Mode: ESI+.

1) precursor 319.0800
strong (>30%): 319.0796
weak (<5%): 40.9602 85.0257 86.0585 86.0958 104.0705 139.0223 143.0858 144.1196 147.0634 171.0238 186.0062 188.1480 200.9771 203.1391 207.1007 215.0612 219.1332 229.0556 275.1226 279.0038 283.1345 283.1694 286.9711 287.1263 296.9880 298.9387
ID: Small ions: 143.0858 C11H11+, 104.0705 C4H10NO2+, 86.0958 C5H12N+. Often a marker: 86.0958 (leucine or isoleucine immonium); isomers are possible. No formula scored well. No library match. Elutes at 37 s.

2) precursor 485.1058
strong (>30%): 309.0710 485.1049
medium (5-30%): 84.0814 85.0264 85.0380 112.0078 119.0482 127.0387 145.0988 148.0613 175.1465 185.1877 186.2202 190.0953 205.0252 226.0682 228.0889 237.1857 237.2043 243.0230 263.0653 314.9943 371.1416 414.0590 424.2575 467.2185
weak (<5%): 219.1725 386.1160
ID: Best ion formula, uncertain: C22H22NaO11+. Elutes at 55 s.
Fragment ions: m/z 485.1049 precursor; m/z 314.9943 C9H8NaO11+; m/z 309.0710 C16H14NaO5+; m/z 263.0653 C15H12NaO3+; m/z 127.0387 C6H7O3+; m/z 119.0482 C8H7O+; m/z 85.0264 C2H6NaO2+

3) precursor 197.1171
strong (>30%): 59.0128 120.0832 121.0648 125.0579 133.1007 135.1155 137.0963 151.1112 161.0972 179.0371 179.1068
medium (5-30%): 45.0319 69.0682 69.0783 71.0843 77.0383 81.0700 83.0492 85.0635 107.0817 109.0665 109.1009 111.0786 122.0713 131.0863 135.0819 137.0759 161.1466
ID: [M+H]+ of C11H16O3, probably Loliolide, CC1(C)CC(O)CC2(C)OC(=O)C=C12. Elutes at 93 s.
Chance of each structure for C11H16O3 [M+H]+: Loliolide, CC1(C)CC(O)CC2(C)OC(=O)C=C12: 0.78; other: 0.22
Fragment ions: m/z 179.1068 C11H15O2+; m/z 151.1112 C10H15O+; m/z 137.0963 C9H13O+; m/z 135.1155 C10H15+; m/z 133.1007 C10H13+; m/z 131.0863 C10H11+; m/z 122.0713 C8H10O+•; m/z 121.0648 C8H9O+; m/z 109.1009 C8H13+; m/z 85.0635 C5H9O+; m/z 83.0492 C5H7O+; m/z 81.0700 C6H9+; m/z 77.0383 C6H5+; m/z 71.0843 C5H11+; m/z 59.0128 C2H3O2+

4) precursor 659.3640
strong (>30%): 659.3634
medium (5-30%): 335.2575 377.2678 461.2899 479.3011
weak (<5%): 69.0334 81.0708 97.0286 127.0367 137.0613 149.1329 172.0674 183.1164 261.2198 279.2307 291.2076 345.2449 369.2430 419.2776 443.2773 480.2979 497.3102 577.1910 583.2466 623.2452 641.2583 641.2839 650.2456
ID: Best ion formula, uncertain: C33H55O13+. Elutes at 121 s.
Fragment ions: m/z 659.3634 precursor; m/z 497.3102 C27H45O8+; m/z 479.3011 C27H43O7+; m/z 461.2899 C27H41O6+; m/z 419.2776 C25H39O5+; m/z 377.2678 C23H37O4+; m/z 335.2575 C21H35O3+; m/z 279.2307 C18H31O2+; m/z 261.2198 C18H29O+; m/z 183.1164 C14H15+; m/z 149.1329 C11H17+; m/z 97.0286 C5H5O2+; m/z 81.0708 C6H9+; m/z 69.0334 C4H5O+

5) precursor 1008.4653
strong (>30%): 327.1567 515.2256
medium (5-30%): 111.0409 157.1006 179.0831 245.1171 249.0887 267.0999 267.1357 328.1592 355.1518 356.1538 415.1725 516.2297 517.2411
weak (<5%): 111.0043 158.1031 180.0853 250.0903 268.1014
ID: Best ion formula, uncertain: C52H72NaO18+. The selected precursor is its M+1 isotope peak. Elutes at 162 s.

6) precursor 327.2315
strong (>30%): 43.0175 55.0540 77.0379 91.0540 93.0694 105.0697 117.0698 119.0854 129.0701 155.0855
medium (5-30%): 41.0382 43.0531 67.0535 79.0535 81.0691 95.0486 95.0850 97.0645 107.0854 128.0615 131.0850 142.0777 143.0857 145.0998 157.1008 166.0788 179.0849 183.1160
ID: Best ion formula, uncertain: C22H31O2+. Elutes at 172 s.
Chance of each structure for C22H30O2 [M+H]+: Promegestone, CCC(=O)C1(C)CCC2C3CCC4=CC(=O)CCC4=C3CCC21C: 0.07; 3b-Hydroxydesogestrel, C#CC1(O)CCC2C3CCC4=CC(O)CCC4C3C(=C)CC21CC: 0.05; other: 0.88
Fragment ions: m/z 183.1160 C14H15+; m/z 179.0849 C14H11+; m/z 157.1008 C12H13+; m/z 155.0855 C12H11+; m/z 145.0998 C11H13+; m/z 143.0857 C11H11+; m/z 142.0777 C11H10+•; m/z 131.0850 C10H11+; m/z 129.0701 C10H9+; m/z 128.0615 C10H8+•; m/z 119.0854 C9H11+; m/z 117.0698 C9H9+; m/z 107.0854 C8H11+; m/z 105.0697 C8H9+; m/z 97.0645 C6H9O+; m/z 95.0850 C7H11+; m/z 95.0486 C6H7O+; m/z 93.0694 C7H9+; m/z 91.0540 C7H7+; m/z 81.0691 C6H9+; m/z 79.0535 C6H7+; m/z 77.0379 C6H5+; m/z 67.0535 C5H7+; m/z 55.0540 C4H7+; m/z 43.0531 C3H7+; m/z 43.0175 C2H3O+; m/z 41.0382 C3H5+

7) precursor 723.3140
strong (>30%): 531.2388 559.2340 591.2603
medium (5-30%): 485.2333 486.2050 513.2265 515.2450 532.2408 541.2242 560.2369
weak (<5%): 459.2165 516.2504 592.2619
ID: Formula candidates: C43H47O10+, score 0.15. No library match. Elutes at 191 s.

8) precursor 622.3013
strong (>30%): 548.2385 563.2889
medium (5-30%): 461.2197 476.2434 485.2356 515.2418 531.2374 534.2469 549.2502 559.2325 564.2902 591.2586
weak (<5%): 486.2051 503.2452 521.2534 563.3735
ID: Losses from the precursor: C3H9NO2 to 531.2374, C6H10O4 to 476.2434. Formula candidates: C35H44NO9+, score 0.21. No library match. Elutes at 299 s.

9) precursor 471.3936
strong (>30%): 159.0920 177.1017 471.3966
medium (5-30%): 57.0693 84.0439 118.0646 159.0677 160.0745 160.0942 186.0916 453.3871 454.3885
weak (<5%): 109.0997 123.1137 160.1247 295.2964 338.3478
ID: [M+H]+ of C30H50N2O2; probably N-arachinoyl-5-hydroxytryptamide, CCCCCCCCCCCCCCCCCCCC(=O)NCCc1c[nH]c2ccc(O)cc12 or a near isomer. Class: Indoles and derivatives. Elutes at 392 s.
Chance of each structure for C30H50N2O2 [M+H]+: N-arachinoyl-5-hydroxytryptamide, CCCCCCCCCCCCCCCCCCCC(=O)NCCc1c[nH]c2ccc(O)cc12: 0.23; other: 0.77
Fragment ions: m/z 471.3966 precursor; m/z 186.0916 C12H12NO+; m/z 177.1017 C10H13N2O+; m/z 160.0745 C10H10NO+; m/z 159.0920 C10H11N2+; m/z 159.0677 C10H9NO+•; m/z 118.0646 C8H8N+; m/z 109.0997 C8H13+; m/z 84.0439 C4H6NO+; m/z 57.0693 C4H9+

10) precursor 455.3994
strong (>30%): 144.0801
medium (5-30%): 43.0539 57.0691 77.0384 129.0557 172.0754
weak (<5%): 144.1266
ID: [M+H]+ of C30H50N2O; probably tryptamine-C20:0, CCCCCCCCCCCCCCCCCCCC(=O)NCCc1c[nH]c2ccccc12 or a near isomer. Class: Indoles and derivatives. Elutes at 394 s.
Chance of each structure for C30H50N2O [M+H]+: tryptamine-C20:0, CCCCCCCCCCCCCCCCCCCC(=O)NCCc1c[nH]c2ccccc12: 0.77; N-(2-indol-1-ylethyl)icosanamide, CCCCCCCCCCCCCCCCCCCC(=O)NCCn1ccc2ccccc21: 0.03; other: 0.20
Fragment ions: m/z 172.0754 C11H10NO+; m/z 144.0801 C10H10N+; m/z 77.0384 C6H5+; m/z 57.0691 C4H9+; m/z 43.0539 C3H7+

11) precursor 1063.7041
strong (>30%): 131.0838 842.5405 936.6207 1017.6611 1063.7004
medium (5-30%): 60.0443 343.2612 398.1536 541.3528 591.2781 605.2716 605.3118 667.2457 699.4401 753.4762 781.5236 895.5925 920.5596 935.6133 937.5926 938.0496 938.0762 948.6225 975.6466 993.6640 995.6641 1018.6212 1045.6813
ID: Losses from the precursor: C2H6O to 1017.6611. Small ions: 60.0443 C2H6NO+. No formula scored well. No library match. Elutes at 459 s.

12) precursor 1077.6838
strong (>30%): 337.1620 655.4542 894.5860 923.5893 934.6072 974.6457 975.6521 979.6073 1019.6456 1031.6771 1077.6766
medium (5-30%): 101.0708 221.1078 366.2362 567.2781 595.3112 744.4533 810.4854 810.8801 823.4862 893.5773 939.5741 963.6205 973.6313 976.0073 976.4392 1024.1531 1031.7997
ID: Losses from the precursor: CH2O2 to 1031.6771. Small ions: 101.0708 C4H9N2O+. No formula scored well. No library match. Elutes at 465 s.

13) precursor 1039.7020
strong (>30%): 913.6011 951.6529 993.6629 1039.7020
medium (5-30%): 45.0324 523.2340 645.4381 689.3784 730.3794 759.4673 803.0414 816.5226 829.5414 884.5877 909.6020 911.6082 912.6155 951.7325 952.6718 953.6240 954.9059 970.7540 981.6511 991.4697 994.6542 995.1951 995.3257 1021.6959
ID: Losses from the precursor: C2H6O to 993.6629. Small ions: 45.0324 C2H5O+. No formula scored well. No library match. Elutes at 491 s.

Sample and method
Organism or sample type: Thapsia garganica
Preparation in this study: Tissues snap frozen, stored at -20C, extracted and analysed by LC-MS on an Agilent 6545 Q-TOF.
Project: Thapsia Chemical Defense
Tags: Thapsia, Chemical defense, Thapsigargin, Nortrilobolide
